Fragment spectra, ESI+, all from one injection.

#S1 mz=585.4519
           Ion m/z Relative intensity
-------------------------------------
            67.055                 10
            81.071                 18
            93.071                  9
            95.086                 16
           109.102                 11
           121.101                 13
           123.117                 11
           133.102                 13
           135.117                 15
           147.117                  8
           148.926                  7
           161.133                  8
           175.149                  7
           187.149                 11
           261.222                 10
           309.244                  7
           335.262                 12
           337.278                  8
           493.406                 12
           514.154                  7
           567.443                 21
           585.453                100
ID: Best ion formula, uncertain: C37H61O5+. Retention time: 5.8 min.
Peaks: 585.453 C37H61O5+ precursor | 567.443 C37H59O4+ | 493.406 C34H53O2+ | 309.244 C19H33O3+ | 261.222 C18H29O+ | 187.149 C14H19+ | 175.149 C13H19+ | 161.133 C12H17+ | 147.117 C11H15+ | 135.117 C10H15+ | 133.102 C10H13+ | 123.117 C9H15+ | 121.101 C9H13+ | 109.102 C8H13+ | 95.086 C7H11+ | 93.071 C7H9+ | 81.071 C6H9+ | 67.055 C5H7+

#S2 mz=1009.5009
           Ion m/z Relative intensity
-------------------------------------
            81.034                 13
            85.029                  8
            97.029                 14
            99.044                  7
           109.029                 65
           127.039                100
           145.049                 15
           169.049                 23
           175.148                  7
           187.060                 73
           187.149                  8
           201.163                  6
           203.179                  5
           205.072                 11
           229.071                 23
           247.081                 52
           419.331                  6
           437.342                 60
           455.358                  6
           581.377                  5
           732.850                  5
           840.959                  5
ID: Best ion formula, uncertain: C49H78NaO20+. This ion alone may not settle the call. Retention time: 5.8 min.
Peaks: 247.081 C10H15O7+ | 229.071 C10H13O6+ | 205.072 C8H13O6+ | 203.179 C15H23+ | 187.149 C14H19+ | 187.060 C8H11O5+ | 175.148 C13H19+ | 169.049 C8H9O4+ | 145.049 C6H9O4+ | 109.029 C6H5O2+ | 99.044 C5H7O2+ | 97.029 C5H5O2+ | 85.029 C4H5O2+ | 81.034 C5H5O+

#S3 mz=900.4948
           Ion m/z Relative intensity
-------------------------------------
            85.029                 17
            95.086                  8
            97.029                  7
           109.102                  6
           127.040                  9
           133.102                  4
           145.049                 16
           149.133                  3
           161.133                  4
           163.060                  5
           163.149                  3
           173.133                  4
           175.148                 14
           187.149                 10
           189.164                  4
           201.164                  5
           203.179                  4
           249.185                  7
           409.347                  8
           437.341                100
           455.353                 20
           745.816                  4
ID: C45H74NO17+; most likely C45H70O17 as [M+NH4]+. No structure assigned. Retention time: 5.9 min.
Peaks: 455.353 C30H47O3+ | 437.341 C30H45O2+ | 409.347 C29H45O+ | 249.185 C16H25O2+ | 203.179 C15H23+ | 201.164 C15H21+ | 187.149 C14H19+ | 175.148 C13H19+ | 173.133 C13H17+ | 163.060 C6H11O5+ | 161.133 C12H17+ | 145.049 C6H9O4+ | 133.102 C10H13+ | 109.102 C8H13+ | 97.029 C5H5O2+ | 95.086 C7H11+ | 85.029 C4H5O2+

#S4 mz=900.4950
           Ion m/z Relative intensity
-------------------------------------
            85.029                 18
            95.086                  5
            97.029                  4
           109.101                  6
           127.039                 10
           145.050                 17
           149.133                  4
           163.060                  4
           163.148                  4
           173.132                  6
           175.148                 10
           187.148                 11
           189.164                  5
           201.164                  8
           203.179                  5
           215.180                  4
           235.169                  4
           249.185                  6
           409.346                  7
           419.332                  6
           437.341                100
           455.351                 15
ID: C45H74NO17+; most likely C45H70O17 as [M+NH4]+. No structure assigned. Retention time: 5.9 min.
Peaks: 455.351 C30H47O3+ | 437.341 C30H45O2+ | 419.332 C30H43O+ | 409.346 C29H45O+ | 249.185 C16H25O2+ | 235.169 C15H23O2+ | 203.179 C15H23+ | 201.164 C15H21+ | 189.164 C14H21+ | 187.148 C14H19+ | 175.148 C13H19+ | 173.132 C13H17+ | 163.060 C6H11O5+ | 149.133 C11H17+ | 145.050 C6H9O4+ | 109.101 C8H13+ | 97.029 C5H5O2+ | 95.086 C7H11+ | 85.029 C4H5O2+

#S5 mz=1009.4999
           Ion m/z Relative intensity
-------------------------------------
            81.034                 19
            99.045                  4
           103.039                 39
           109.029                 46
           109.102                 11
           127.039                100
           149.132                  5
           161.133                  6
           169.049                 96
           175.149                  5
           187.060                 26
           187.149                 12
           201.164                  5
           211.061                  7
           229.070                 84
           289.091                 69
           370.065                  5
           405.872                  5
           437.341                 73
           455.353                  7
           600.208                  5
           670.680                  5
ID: Best ion formula, uncertain: C49H78NaO20+. This ion alone may not settle the call. Retention time: 5.9 min.
Peaks: 455.353 C30H47O3+ | 289.091 C12H17O8+ | 229.070 C10H13O6+ | 211.061 C10H11O5+ | 201.164 C15H21+ | 187.149 C14H19+ | 187.060 C8H11O5+ | 175.149 C13H19+ | 169.049 C8H9O4+ | 161.133 C12H17+ | 149.132 C11H17+ | 109.102 C8H13+ | 109.029 C6H5O2+ | 103.039 C4H7O3+ | 99.045 C5H7O2+ | 81.034 C5H5O+

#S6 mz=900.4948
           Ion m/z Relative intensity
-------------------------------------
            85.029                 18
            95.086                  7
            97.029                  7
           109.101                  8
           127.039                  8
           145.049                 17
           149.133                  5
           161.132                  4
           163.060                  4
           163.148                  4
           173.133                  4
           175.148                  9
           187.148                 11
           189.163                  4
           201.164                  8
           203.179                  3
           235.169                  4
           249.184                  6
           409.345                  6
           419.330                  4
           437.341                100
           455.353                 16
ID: C45H74NO17+; most likely C45H70O17 as [M+NH4]+. No structure assigned. Retention time: 5.9 min.
Peaks: 455.353 C30H47O3+ | 437.341 C30H45O2+ | 419.330 C30H43O+ | 409.345 C29H45O+ | 249.184 C16H25O2+ | 201.164 C15H21+ | 189.163 C14H21+ | 187.148 C14H19+ | 175.148 C13H19+ | 173.133 C13H17+ | 149.133 C11H17+ | 145.049 C6H9O4+ | 109.101 C8H13+ | 97.029 C5H5O2+ | 95.086 C7H11+ | 85.029 C4H5O2+

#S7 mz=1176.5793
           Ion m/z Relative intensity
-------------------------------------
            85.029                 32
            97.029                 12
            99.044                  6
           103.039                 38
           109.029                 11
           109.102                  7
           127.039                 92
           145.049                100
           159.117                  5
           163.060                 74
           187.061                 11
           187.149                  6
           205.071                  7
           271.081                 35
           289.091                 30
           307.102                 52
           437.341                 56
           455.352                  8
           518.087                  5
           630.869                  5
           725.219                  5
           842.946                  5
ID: C56H90NO25+; most likely C56H86O25 as [M+NH4]+. No structure assigned. Class: Prenol lipids. Retention time: 6.0 min.
Peaks: 518.087 C30H16NO8+ | 455.352 C30H47O3+ | 437.341 C30H45O2+ | 307.102 C12H19O9+ | 289.091 C12H17O8+ | 271.081 C12H15O7+ | 205.071 C8H13O6+ | 187.149 C14H19+ | 187.061 C8H11O5+ | 163.060 C6H11O5+ | 159.117 C12H15+ | 145.049 C6H9O4+ | 109.102 C8H13+ | 109.029 C6H5O2+ | 103.039 C4H7O3+ | 99.044 C5H7O2+ | 97.029 C5H5O2+ | 85.029 C4H5O2+

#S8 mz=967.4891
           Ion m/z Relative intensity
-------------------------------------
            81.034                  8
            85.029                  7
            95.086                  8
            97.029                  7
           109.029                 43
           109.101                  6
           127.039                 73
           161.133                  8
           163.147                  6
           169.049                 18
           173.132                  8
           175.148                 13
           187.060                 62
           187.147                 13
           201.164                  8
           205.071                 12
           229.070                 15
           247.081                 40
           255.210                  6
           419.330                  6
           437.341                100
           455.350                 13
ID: C49H75O19+; most likely C49H74O19 as [M+H]+. No structure assigned. Retention time: 6.0 min.
Peaks: 455.350 C30H47O3+ | 437.341 C30H45O2+ | 419.330 C30H43O+ | 247.081 C10H15O7+ | 229.070 C10H13O6+ | 205.071 C8H13O6+ | 201.164 C15H21+ | 187.060 C8H11O5+ | 175.148 C13H19+ | 173.132 C13H17+ | 169.049 C8H9O4+ | 161.133 C12H17+ | 109.101 C8H13+ | 109.029 C6H5O2+ | 97.029 C5H5O2+ | 95.086 C7H11+ | 85.029 C4H5O2+ | 81.034 C5H5O+

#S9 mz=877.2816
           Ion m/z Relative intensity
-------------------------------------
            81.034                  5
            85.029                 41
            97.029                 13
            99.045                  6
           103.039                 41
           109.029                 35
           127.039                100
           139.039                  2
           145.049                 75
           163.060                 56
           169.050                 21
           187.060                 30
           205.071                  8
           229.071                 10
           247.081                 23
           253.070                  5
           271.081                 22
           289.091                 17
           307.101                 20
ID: Best ion formula, uncertain: C34H53O26+. Retention time: 6.0 min.
Peaks: 307.101 C12H19O9+ | 289.091 C12H17O8+ | 271.081 C12H15O7+ | 253.070 C12H13O6+ | 247.081 C10H15O7+ | 229.071 C10H13O6+ | 205.071 C8H13O6+ | 187.060 C8H11O5+ | 169.050 C8H9O4+ | 163.060 C6H11O5+ | 145.049 C6H9O4+ | 109.029 C6H5O2+ | 103.039 C4H7O3+ | 99.045 C5H7O2+ | 97.029 C5H5O2+ | 85.029 C4H5O2+ | 81.034 C5H5O+

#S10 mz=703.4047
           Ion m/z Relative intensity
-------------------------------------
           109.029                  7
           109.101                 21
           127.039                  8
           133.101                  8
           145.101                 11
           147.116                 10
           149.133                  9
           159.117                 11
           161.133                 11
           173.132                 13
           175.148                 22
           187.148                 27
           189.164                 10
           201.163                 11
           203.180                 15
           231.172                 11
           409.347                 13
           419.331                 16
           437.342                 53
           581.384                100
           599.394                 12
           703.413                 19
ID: Best ion formula, uncertain: C39H59O11+. Retention time: 6.0 min.
Peaks: 703.413 C39H59O11+ precursor | 599.394 C36H55O7+ | 581.384 C36H53O6+ | 437.342 C30H45O2+ | 419.331 C30H43O+ | 409.347 C29H45O+ | 203.180 C15H23+ | 201.163 C15H21+ | 189.164 C14H21+ | 187.148 C14H19+ | 175.148 C13H19+ | 173.132 C13H17+ | 161.133 C12H17+ | 159.117 C12H15+ | 149.133 C11H17+ | 147.116 C11H15+ | 145.101 C11H13+ | 133.101 C10H13+ | 109.101 C8H13+ | 109.029 C6H5O2+

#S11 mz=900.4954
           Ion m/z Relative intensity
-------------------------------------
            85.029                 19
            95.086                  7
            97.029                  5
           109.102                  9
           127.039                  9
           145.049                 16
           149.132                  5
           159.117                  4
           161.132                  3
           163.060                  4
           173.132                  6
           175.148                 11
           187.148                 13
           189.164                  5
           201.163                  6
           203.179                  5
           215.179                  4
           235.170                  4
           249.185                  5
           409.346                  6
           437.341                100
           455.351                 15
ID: C45H74NO17+; most likely C45H70O17 as [M+NH4]+. No structure assigned. Retention time: 6.0 min.
Peaks: 455.351 C30H47O3+ | 437.341 C30H45O2+ | 409.346 C29H45O+ | 249.185 C16H25O2+ | 235.170 C15H23O2+ | 203.179 C15H23+ | 201.163 C15H21+ | 189.164 C14H21+ | 187.148 C14H19+ | 175.148 C13H19+ | 173.132 C13H17+ | 163.060 C6H11O5+ | 159.117 C12H15+ | 149.132 C11H17+ | 145.049 C6H9O4+ | 109.102 C8H13+ | 97.029 C5H5O2+ | 95.086 C7H11+ | 85.029 C4H5O2+

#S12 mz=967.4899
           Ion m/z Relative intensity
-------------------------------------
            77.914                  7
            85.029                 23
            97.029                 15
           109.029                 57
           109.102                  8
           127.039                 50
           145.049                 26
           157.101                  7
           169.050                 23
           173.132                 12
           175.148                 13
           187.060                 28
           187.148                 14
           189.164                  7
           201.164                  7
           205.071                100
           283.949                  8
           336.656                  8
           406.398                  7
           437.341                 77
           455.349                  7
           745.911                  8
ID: Best ion formula, uncertain: C49H75O19+. Retention time: 6.0 min.
Peaks: 437.341 C30H45O2+ | 205.071 C8H13O6+ | 201.164 C15H21+ | 189.164 C14H21+ | 187.148 C14H19+ | 187.060 C8H11O5+ | 175.148 C13H19+ | 173.132 C13H17+ | 169.050 C8H9O4+ | 157.101 C12H13+ | 145.049 C6H9O4+ | 109.102 C8H13+ | 109.029 C6H5O2+ | 97.029 C5H5O2+ | 85.029 C4H5O2+

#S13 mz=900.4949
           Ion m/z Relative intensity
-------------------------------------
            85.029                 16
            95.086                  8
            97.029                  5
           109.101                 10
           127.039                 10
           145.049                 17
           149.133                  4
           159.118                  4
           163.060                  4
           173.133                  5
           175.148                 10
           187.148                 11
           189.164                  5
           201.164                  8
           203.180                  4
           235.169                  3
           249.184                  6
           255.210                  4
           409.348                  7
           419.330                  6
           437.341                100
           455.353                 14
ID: C45H74NO17+; most likely C45H70O17 as [M+NH4]+. No structure assigned. Retention time: 6.0 min.
Peaks: 455.353 C30H47O3+ | 437.341 C30H45O2+ | 419.330 C30H43O+ | 409.348 C29H45O+ | 201.164 C15H21+ | 189.164 C14H21+ | 187.148 C14H19+ | 175.148 C13H19+ | 173.133 C13H17+ | 163.060 C6H11O5+ | 145.049 C6H9O4+ | 109.101 C8H13+ | 97.029 C5H5O2+ | 95.086 C7H11+ | 85.029 C4H5O2+

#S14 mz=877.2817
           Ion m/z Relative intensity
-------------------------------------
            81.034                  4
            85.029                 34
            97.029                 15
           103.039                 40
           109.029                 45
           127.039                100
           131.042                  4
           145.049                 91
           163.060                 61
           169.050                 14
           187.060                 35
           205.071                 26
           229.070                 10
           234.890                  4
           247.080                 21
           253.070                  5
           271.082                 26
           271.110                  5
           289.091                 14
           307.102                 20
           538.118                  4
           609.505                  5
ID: Best ion formula, uncertain: C34H53O26+. Retention time: 6.0 min.
Peaks: 307.102 C12H19O9+ | 289.091 C12H17O8+ | 271.082 C12H15O7+ | 253.070 C12H13O6+ | 247.080 C10H15O7+ | 229.070 C10H13O6+ | 205.071 C8H13O6+ | 187.060 C8H11O5+ | 169.050 C8H9O4+ | 163.060 C6H11O5+ | 145.049 C6H9O4+ | 109.029 C6H5O2+ | 103.039 C4H7O3+ | 97.029 C5H5O2+ | 85.029 C4H5O2+ | 81.034 C5H5O+

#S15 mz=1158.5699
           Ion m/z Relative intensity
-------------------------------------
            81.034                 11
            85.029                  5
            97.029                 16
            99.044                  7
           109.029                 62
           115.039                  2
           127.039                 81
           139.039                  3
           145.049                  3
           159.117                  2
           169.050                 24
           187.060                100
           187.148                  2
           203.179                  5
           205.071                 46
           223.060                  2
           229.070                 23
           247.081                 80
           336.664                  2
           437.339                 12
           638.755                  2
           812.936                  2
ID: Best ion formula, uncertain: C54H89NNaO24+. This ion alone may not settle the call. Retention time: 6.0 min.
Peaks: 437.339 C28H46NaO2+ | 247.081 C10H15O7+ | 229.070 C10H13O6+ | 205.071 C8H13O6+ | 203.179 C15H23+ | 187.060 C8H11O5+ | 169.050 C8H9O4+ | 109.029 C6H5O2+ | 99.044 C5H7O2+ | 97.029 C5H5O2+ | 85.029 C4H5O2+ | 81.034 C5H5O+

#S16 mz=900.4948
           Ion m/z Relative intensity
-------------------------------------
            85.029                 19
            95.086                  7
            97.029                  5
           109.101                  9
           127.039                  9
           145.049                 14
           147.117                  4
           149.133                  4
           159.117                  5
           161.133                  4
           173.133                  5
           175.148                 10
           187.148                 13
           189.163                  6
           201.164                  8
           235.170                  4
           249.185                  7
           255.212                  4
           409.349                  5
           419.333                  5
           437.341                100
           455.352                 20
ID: C45H74NO17+; most likely C45H70O17 as [M+NH4]+. No structure assigned. Retention time: 6.1 min.
Peaks: 455.352 C30H47O3+ | 437.341 C30H45O2+ | 419.333 C30H43O+ | 255.212 C19H27+ | 249.185 C16H25O2+ | 235.170 C15H23O2+ | 201.164 C15H21+ | 189.163 C14H21+ | 187.148 C14H19+ | 175.148 C13H19+ | 173.133 C13H17+ | 159.117 C12H15+ | 149.133 C11H17+ | 145.049 C6H9O4+ | 109.101 C8H13+ | 97.029 C5H5O2+ | 95.086 C7H11+ | 85.029 C4H5O2+

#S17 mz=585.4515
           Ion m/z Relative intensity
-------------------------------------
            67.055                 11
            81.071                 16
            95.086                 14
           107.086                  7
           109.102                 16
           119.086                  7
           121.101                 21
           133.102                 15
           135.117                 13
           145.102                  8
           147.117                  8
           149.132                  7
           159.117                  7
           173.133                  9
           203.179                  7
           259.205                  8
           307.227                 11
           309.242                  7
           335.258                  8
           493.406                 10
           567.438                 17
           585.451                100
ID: Best ion formula, uncertain: C37H61O5+. Retention time: 6.1 min.
Peaks: 585.451 C37H61O5+ precursor | 493.406 C34H53O2+ | 335.258 C21H35O3+ | 309.242 C19H33O3+ | 307.227 C19H31O3+ | 259.205 C18H27O+ | 203.179 C15H23+ | 173.133 C13H17+ | 159.117 C12H15+ | 149.132 C11H17+ | 147.117 C11H15+ | 145.102 C11H13+ | 135.117 C10H15+ | 133.102 C10H13+ | 121.101 C9H13+ | 119.086 C9H11+ | 109.102 C8H13+ | 107.086 C8H11+ | 95.086 C7H11+ | 81.071 C6H9+ | 67.055 C5H7+

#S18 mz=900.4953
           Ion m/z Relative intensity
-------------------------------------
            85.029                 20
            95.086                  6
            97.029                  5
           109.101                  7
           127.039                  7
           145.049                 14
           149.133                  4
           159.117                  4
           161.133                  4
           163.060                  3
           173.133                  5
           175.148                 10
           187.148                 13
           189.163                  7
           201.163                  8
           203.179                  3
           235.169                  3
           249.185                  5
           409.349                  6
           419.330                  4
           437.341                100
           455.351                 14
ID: C45H74NO17+; most likely C45H70O17 as [M+NH4]+. No structure assigned. Retention time: 6.1 min.
Peaks: 455.351 C30H47O3+ | 437.341 C30H45O2+ | 419.330 C30H43O+ | 249.185 C16H25O2+ | 201.163 C15H21+ | 189.163 C14H21+ | 187.148 C14H19+ | 175.148 C13H19+ | 173.133 C13H17+ | 159.117 C12H15+ | 149.133 C11H17+ | 145.049 C6H9O4+ | 109.101 C8H13+ | 97.029 C5H5O2+ | 95.086 C7H11+ | 85.029 C4H5O2+

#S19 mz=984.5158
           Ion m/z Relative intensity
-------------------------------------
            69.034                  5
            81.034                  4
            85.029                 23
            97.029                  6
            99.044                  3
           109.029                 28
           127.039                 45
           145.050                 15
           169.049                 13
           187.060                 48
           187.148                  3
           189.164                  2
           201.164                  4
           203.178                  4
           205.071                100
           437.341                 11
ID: C49H78NO19+; most likely C49H74O19 as [M+NH4]+. No structure assigned. Retention time: 6.1 min.
Peaks: 437.341 C30H45O2+ | 205.071 C8H13O6+ | 187.060 C8H11O5+ | 169.049 C8H9O4+ | 145.050 C6H9O4+ | 109.029 C6H5O2+ | 97.029 C5H5O2+ | 85.029 C4H5O2+ | 69.034 C4H5O+

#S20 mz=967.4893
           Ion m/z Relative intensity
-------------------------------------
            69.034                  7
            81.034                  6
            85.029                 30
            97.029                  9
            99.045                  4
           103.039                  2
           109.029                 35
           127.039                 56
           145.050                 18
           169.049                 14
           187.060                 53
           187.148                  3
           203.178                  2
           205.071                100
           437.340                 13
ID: Best ion formula, uncertain: C49H75O19+. Retention time: 6.1 min.
Peaks: 437.340 C30H45O2+ | 205.071 C8H13O6+ | 187.060 C8H11O5+ | 169.049 C8H9O4+ | 145.050 C6H9O4+ | 109.029 C6H5O2+ | 97.029 C5H5O2+ | 85.029 C4H5O2+ | 81.034 C5H5O+ | 69.034 C4H5O+

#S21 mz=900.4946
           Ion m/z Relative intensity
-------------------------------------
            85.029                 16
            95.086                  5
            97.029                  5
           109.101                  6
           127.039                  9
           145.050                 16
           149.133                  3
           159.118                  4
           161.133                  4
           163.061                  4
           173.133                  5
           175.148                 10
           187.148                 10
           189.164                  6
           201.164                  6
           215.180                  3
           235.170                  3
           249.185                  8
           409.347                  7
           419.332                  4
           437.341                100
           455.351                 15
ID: C45H74NO17+; most likely C45H70O17 as [M+NH4]+. No structure assigned. Retention time: 6.1 min.
Peaks: 455.351 C30H47O3+ | 437.341 C30H45O2+ | 409.347 C29H45O+ | 249.185 C16H25O2+ | 201.164 C15H21+ | 189.164 C14H21+ | 187.148 C14H19+ | 175.148 C13H19+ | 173.133 C13H17+ | 159.118 C12H15+ | 145.050 C6H9O4+ | 109.101 C8H13+ | 97.029 C5H5O2+ | 95.086 C7H11+ | 85.029 C4H5O2+

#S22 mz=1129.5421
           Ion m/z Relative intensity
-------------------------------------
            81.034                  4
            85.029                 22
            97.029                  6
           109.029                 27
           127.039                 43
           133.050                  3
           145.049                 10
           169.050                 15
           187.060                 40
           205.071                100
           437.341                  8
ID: Best ion formula, uncertain: C55H85O24+. Class: Prenol lipids. Retention time: 6.1 min.
Peaks: 437.341 C30H45O2+ | 205.071 C8H13O6+ | 187.060 C8H11O5+ | 169.050 C8H9O4+ | 145.049 C6H9O4+ | 109.029 C6H5O2+ | 97.029 C5H5O2+ | 85.029 C4H5O2+ | 81.034 C5H5O+

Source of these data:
Sample origin: Ananas comosus
MS platform: Orbitrap Fusion
Setting: botanical garden, adult live plants
Material: leaf
Project: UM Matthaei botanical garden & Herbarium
Keywords: Plant peptides
Accession: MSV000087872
